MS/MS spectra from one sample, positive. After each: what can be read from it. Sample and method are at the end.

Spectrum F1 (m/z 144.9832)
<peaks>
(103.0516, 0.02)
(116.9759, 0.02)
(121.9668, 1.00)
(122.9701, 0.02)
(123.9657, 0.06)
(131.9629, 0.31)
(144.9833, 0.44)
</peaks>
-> Reads as inorganic or metal-containing ion. Confidence 0.80. Elutes at 460 s.

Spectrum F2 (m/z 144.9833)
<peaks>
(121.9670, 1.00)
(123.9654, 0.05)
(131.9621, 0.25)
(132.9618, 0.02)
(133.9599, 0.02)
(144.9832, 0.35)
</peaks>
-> Reads as inorganic or metal-containing ion. Confidence 0.80. Elutes at 461 s.

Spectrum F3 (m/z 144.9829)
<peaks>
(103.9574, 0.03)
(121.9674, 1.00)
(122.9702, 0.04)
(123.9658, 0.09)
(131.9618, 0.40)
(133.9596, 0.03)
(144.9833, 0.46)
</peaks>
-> Reads as inorganic or metal-containing ion. Confidence 0.80. Elutes at 464 s.

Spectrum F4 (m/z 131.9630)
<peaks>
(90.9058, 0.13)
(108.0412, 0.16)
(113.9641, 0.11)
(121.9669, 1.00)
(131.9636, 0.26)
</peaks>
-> Reads as inorganic or metal-containing ion. This scan alone may not settle the call. Confidence 0.76. Elutes at 465 s.

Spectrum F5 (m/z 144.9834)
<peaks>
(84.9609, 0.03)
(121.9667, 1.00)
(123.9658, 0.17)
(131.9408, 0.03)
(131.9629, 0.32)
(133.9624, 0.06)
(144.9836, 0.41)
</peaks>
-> Reads as inorganic or metal-containing ion. Confidence 0.80. Elutes at 450 s.

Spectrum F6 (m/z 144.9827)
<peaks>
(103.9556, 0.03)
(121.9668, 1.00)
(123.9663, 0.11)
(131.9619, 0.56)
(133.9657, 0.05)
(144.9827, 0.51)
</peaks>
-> Reads as inorganic or metal-containing ion. Confidence 0.80. Elutes at 449 s.

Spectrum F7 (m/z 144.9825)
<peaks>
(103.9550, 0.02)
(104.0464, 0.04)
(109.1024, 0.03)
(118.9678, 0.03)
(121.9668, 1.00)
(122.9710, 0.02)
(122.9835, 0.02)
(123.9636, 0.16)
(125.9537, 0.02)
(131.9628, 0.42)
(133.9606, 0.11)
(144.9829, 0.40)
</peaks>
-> Reads as inorganic or metal-containing ion. Confidence 0.80. Elutes at 462 s.

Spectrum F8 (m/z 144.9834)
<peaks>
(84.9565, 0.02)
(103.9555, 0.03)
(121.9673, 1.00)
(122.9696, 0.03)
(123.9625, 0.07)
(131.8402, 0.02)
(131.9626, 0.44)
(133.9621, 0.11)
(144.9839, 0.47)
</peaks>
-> Reads as inorganic or metal-containing ion. Confidence 0.80. Elutes at 465 s.

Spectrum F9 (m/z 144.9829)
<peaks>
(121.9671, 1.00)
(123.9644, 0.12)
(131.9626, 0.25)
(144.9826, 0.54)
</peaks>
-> Reads as inorganic or metal-containing ion. Confidence 0.80. Elutes at 452 s.

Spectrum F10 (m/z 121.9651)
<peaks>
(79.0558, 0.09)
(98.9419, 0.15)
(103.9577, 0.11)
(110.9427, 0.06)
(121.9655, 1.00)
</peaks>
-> Reads as inorganic or metal-containing ion. Confidence 0.80. Elutes at 449 s.

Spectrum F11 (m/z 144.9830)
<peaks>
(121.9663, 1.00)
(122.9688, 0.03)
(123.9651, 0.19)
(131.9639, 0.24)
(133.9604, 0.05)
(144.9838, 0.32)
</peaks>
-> Reads as inorganic or metal-containing ion. Confidence 0.80. Elutes at 450 s.

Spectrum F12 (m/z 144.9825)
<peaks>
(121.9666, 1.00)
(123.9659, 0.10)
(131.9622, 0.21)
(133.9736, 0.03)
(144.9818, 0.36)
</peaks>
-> Reads as inorganic or metal-containing ion. Confidence 0.80. Elutes at 463 s.

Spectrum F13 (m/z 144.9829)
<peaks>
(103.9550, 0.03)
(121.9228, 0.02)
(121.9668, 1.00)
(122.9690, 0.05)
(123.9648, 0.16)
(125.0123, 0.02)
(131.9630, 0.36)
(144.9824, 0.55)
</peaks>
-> Reads as inorganic or metal-containing ion. Confidence 0.80. Elutes at 459 s.

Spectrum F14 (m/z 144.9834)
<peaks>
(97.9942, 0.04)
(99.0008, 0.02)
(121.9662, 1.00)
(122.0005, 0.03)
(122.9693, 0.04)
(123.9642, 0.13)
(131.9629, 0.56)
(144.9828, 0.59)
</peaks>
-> Reads as inorganic or metal-containing ion. Confidence 0.80. Elutes at 453 s.

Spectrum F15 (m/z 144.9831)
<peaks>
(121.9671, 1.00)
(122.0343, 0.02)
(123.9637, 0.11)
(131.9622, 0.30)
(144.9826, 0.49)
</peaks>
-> Reads as inorganic or metal-containing ion. Confidence 0.80. Elutes at 451 s.

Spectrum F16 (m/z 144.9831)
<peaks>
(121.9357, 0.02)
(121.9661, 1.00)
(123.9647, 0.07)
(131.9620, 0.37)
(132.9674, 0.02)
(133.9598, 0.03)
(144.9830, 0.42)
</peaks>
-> Reads as inorganic or metal-containing ion. Confidence 0.80. Elutes at 460 s.

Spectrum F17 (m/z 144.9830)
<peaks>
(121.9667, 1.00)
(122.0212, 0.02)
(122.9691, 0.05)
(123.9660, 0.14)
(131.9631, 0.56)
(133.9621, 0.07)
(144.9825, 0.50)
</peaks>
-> Reads as inorganic or metal-containing ion. Confidence 0.80. Elutes at 461 s.

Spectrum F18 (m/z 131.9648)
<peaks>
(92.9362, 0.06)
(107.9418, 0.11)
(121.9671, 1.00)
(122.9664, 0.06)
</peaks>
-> Reads as inorganic or metal-containing ion. Confidence 0.80. Elutes at 465 s.

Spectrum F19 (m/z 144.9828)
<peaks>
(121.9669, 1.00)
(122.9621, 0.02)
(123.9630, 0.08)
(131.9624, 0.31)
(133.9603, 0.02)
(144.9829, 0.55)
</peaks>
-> Reads as inorganic or metal-containing ion. Confidence 0.80. Elutes at 464 s.

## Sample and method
Source: Citrus sinensis
Mass spectrometer: maXis 4G
Run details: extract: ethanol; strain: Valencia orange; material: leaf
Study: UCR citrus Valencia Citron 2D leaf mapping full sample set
